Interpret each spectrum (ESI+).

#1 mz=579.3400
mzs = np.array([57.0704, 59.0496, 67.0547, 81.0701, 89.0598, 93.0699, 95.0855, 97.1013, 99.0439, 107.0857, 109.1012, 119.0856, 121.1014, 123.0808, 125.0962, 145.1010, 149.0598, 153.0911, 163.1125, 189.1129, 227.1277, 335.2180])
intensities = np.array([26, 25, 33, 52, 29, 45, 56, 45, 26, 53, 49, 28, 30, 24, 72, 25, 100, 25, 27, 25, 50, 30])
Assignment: By mass alone: 107.0857 C8H11+, 95.0855 C7H11+, 81.0701 C6H9+. Formula candidates: C28H51O12+ (96% of fragment height). Eluted at 4.1 min.

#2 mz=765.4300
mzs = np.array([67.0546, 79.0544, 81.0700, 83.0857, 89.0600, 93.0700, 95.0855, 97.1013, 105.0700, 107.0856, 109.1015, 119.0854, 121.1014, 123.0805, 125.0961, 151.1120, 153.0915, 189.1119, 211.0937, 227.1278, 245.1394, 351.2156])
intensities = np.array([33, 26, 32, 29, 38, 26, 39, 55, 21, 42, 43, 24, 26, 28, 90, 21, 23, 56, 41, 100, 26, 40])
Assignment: By mass alone: 109.1015 C8H13+, 107.0856 C8H11+, 97.1013 C7H13+. Eluted at 4.1 min.

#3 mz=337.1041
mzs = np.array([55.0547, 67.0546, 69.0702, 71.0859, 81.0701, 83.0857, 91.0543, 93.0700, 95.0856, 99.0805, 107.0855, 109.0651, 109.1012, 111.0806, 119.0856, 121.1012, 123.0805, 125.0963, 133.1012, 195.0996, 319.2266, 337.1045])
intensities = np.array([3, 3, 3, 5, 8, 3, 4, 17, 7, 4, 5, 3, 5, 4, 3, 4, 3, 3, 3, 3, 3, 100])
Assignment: Main product ions: 107.0855 C8H11+, 95.0856 C7H11+, 93.0700 C7H9+, 81.0701 C6H9+. Ion C18H18NaO5+, likely [M+Na]+ of C18H18O5; structure open. Eluted at 4.1 min.

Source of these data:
Organism or sample type: Homo sapiens
Mass spectrometer: Q Exactive
Method: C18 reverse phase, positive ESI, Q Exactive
Material: arm skin swab
Time: day 2
Extract: ethanol-water (9:1)
MassIVE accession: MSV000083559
